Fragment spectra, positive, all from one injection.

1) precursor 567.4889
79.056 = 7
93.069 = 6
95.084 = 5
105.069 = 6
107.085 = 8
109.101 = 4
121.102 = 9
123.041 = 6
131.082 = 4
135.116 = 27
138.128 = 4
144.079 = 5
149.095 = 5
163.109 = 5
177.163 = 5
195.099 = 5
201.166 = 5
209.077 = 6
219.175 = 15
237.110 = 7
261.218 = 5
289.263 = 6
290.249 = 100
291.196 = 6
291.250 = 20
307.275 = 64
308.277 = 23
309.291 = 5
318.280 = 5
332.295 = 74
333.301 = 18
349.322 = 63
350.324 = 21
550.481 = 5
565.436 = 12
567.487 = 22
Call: Low-mass fragments fit 135.116 C10H15+, 121.102 C9H13+, 107.085 C8H11+, 105.069 C8H9+, 93.069 C7H9+. tR 8.9 min.

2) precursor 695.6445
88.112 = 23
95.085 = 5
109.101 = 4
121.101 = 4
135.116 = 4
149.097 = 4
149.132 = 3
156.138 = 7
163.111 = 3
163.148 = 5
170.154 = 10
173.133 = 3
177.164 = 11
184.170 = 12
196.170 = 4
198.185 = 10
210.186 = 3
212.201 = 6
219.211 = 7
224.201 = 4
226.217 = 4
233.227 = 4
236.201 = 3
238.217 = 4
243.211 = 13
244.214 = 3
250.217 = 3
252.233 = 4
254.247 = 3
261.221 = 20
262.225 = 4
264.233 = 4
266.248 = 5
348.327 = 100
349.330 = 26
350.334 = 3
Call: Possibly a dimer of the ion at 348.327. Low-mass fragments fit 170.154 C10H20NO+, 163.148 C12H19+, 156.138 C9H18NO+, 95.085 C7H11+, 88.112 C5H14N+. Candidate ion formulas, none certain: C46H83N2O2+, score 0.40. tR 8.9 min.

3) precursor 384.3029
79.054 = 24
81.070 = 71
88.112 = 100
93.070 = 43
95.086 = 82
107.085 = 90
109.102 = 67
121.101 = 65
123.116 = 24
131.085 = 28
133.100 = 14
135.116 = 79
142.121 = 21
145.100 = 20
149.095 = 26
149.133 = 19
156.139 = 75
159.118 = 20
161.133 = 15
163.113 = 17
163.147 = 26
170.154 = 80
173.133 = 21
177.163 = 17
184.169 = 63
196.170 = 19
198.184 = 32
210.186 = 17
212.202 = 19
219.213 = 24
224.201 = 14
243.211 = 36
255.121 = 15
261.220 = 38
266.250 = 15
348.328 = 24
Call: Low-mass fragments fit 173.133 C13H17+, 170.154 C10H20NO+, 163.147 C12H19+, 156.139 C9H18NO+, 145.100 C11H13+, 135.116 C10H15+, 133.100 C10H13+, 121.101 C9H13+, 109.102 C8H13+, 107.085 C8H11+, 95.086 C7H11+, 93.070 C7H9+, 88.112 C5H14N+, 81.070 C6H9+, 79.054 C6H7+. Candidate ion formulas, none certain: C22H43NO2P+, score 0.09. tR 9.0 min.

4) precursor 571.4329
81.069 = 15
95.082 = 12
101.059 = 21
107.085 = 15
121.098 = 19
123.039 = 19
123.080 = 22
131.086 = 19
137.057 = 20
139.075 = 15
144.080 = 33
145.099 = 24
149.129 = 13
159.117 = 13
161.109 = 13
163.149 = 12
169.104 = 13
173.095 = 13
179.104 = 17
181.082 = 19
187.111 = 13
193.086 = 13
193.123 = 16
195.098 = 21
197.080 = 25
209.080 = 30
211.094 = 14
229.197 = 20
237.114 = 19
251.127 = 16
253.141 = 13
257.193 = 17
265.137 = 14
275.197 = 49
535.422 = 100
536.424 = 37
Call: Low-mass fragments fit 159.117 C12H15+, 144.080 C10H10N+, 139.075 C8H11O2+, 131.086 C10H11+, 123.080 C8H11O+, 107.085 C8H11+, 81.069 C6H9+. tR 9.1 min.

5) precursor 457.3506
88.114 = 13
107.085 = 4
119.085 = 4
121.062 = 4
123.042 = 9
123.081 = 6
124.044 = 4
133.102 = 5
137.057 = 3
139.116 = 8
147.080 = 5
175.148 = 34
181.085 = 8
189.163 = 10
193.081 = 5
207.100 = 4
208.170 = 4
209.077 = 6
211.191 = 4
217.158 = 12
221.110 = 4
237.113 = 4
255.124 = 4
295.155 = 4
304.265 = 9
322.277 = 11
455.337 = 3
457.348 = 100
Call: Low-mass fragments fit 123.081 C8H11O+, 119.085 C9H11+, 107.085 C8H11+. tR 9.2 min.

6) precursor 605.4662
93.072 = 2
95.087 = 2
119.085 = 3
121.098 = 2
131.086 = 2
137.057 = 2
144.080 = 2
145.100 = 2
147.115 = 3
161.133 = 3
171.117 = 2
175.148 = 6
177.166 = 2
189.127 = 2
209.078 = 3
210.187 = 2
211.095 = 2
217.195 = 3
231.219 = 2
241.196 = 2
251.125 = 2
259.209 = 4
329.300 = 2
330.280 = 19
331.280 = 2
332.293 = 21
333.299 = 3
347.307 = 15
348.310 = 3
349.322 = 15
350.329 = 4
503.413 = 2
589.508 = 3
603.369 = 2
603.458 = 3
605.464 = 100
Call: Low-mass fragments fit 171.117 C13H15+, 144.080 C10H10N+. tR 9.2 min.

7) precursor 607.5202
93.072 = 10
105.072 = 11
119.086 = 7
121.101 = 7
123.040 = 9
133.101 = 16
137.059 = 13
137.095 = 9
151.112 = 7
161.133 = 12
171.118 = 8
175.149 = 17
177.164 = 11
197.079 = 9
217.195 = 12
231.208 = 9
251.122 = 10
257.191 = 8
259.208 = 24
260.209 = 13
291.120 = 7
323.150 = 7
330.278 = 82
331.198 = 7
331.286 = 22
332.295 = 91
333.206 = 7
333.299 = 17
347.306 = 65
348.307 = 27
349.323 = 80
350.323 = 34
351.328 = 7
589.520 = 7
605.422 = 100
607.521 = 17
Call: Low-mass fragments fit 161.133 C12H17+, 151.112 C10H15O+, 133.101 C10H13+, 121.101 C9H13+, 119.086 C9H11+. tR 9.4 min.

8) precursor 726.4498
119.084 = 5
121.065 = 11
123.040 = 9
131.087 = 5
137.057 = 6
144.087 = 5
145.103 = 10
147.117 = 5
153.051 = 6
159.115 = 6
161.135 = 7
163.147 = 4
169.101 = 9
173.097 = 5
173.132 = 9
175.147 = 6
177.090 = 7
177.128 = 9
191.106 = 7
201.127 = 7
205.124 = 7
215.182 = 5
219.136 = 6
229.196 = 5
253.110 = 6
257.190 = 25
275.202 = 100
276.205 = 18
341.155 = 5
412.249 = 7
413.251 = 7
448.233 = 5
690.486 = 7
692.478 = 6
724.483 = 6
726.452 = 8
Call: Low-mass fragments fit 173.132 C13H17+, 169.101 C13H13+. tR 9.5 min.

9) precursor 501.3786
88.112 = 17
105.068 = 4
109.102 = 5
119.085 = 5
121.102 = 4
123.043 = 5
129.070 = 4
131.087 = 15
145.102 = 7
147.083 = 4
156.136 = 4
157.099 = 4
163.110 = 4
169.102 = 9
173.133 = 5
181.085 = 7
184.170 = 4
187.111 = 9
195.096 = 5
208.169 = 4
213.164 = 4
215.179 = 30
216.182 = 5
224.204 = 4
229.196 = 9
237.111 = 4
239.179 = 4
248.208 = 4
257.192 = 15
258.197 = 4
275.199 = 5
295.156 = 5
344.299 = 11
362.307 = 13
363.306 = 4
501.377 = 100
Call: Low-mass fragments fit 169.102 C13H13+, 88.112 C5H14N+. tR 9.5 min.

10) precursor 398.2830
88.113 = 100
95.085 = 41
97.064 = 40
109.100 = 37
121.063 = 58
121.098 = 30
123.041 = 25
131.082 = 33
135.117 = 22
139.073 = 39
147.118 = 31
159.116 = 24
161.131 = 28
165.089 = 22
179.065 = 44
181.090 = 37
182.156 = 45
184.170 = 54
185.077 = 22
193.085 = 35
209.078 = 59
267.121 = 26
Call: Low-mass fragments fit 135.117 C10H15+, 95.085 C7H11+, 88.113 C5H14N+. tR 9.5 min.

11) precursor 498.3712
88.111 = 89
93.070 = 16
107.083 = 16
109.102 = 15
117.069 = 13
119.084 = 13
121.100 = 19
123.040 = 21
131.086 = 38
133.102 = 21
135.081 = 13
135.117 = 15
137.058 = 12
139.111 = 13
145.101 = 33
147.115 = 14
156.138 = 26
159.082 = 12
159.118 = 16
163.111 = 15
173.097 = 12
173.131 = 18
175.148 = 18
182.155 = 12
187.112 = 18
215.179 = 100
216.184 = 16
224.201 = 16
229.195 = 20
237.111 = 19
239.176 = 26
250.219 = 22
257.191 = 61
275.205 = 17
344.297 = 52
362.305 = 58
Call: Low-mass fragments fit 156.138 C9H18NO+, 145.101 C11H13+, 139.111 C9H15O+, 135.117 C10H15+, 135.081 C9H11O+, 131.086 C10H11+, 117.069 C9H9+. tR 9.6 min.

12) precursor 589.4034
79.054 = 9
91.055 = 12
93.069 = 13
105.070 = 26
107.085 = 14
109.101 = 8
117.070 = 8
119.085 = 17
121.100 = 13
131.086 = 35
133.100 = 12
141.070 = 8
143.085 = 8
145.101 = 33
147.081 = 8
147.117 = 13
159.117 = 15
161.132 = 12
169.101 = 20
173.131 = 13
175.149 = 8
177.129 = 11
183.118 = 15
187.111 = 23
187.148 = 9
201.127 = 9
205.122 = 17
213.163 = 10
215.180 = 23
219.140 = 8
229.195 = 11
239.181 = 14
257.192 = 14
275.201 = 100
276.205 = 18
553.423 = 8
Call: Low-mass fragments fit 169.101 C13H13+, 161.132 C12H17+, 159.117 C12H15+, 147.117 C11H15+, 145.101 C11H13+, 143.085 C11H11+, 131.086 C10H11+, 119.085 C9H11+, 117.070 C9H9+, 109.101 C8H13+, 107.085 C8H11+, 105.070 C8H9+, 93.069 C7H9+, 91.055 C7H7+, 79.054 C6H7+. tR 9.7 min.

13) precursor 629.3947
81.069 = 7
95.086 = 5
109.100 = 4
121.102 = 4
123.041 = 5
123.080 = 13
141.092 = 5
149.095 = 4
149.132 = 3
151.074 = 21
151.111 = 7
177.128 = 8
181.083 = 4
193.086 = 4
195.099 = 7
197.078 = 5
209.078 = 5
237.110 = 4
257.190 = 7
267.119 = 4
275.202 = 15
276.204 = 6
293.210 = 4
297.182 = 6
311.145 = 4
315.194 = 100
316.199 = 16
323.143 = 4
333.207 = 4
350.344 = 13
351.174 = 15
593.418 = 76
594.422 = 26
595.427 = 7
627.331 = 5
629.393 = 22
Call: Losses from the precursor: HCl to 593.418. Low-mass fragments fit 151.111 C10H15O+, 123.080 C8H11O+, 81.069 C6H9+. tR 9.7 min.

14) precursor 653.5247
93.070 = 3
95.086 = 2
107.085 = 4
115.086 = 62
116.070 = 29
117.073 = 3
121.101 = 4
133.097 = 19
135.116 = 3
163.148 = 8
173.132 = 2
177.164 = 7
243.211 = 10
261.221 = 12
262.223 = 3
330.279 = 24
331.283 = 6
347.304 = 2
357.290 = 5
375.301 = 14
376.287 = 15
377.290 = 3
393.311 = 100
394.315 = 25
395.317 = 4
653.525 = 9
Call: Low-mass fragments fit 163.148 C12H19+, 133.097 C5H13N2O2+, 116.070 C5H10NO2+, 115.086 C5H11N2O+. Candidate ion formulas, none certain: C41H69N2O4+, score 0.38. tR 9.7 min.

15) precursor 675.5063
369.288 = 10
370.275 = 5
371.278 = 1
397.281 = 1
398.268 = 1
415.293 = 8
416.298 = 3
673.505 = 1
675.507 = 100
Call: Candidate ion formulas, none certain: C38H67N4O6+, score 0.16. tR 9.7 min.

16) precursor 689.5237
123.040 = 1
383.304 = 12
384.292 = 5
385.291 = 1
429.308 = 5 "C24H42N2NaO3+"
430.313 = 2
689.523 = 100 "precursor"
Call: Tentatively CCCCCC=CCC=CCC=CCCCCC(=O)NCCCCC(NC(=O)CCCCC=CCC=CCC=CCCCCC)C(=O)O or a related isomer (C42H70N2O4, [M+Na]+). Another ion of the same compound would help confirm this. tR 9.8 min.

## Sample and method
MS platform: maXis
Sample metadata: run type: standard; material: synthetic N-acyl amide mixture from C18:3 fatty acid; method: LC-MS/MS positive mode, maXis Q-ToF
Data set: Synthetic mixtures of acyl amides
Tags: acyl amides, lipid
